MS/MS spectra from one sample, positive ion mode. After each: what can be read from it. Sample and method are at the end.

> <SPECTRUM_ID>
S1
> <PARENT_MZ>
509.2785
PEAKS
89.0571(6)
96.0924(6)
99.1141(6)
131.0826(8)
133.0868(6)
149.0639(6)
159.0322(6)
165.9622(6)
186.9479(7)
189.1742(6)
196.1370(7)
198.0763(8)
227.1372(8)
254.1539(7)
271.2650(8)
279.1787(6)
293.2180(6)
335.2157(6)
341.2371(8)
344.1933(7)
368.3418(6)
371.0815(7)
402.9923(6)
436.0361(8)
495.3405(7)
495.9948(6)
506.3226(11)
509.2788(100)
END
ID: Best ion formula, uncertain: C29H43NaO4P+. Another ion of the same compound would help confirm this. RT = 6.7 min

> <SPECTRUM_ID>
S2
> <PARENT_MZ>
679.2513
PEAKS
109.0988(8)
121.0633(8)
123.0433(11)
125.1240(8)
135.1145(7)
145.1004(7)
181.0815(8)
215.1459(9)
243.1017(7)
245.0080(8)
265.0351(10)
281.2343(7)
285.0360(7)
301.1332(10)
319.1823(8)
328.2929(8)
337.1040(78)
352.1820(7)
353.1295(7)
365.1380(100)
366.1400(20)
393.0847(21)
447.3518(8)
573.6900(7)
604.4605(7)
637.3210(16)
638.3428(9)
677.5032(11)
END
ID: Low-mass fragments fit 145.1004 C11H13+. RT = 7.2 min

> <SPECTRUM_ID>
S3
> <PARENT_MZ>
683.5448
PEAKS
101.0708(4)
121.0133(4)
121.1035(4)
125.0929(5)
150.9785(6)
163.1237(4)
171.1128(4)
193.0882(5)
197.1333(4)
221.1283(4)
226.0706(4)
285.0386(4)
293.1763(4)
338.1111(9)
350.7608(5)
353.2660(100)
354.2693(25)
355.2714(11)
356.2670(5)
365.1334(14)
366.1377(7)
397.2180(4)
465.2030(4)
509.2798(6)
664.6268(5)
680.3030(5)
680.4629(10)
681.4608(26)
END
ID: Best ion formula, uncertain: C38H76NaO8+. A better scan would help confirm this. Confidence 0.89. RT = 6.7 min.
Annotated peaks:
125.0929 C6H14NaO+
353.2660 C19H38NaO4+

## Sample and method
Sample origin: Homo sapiens
Acquired on: maXis
Preparation in this study: Stool extracted with ethanol/methanol, injected in 50% MeOH, C18 reversed-phase UHPLC, Bruker maXis Impact, positive-mode LC-MS/MS.
This injection: material: stool; recent antibiotic use: <1 week; extract: ethanol extraction
Title: CMI - UVA Fecal Metabolomics 10.11.2018
MassIVE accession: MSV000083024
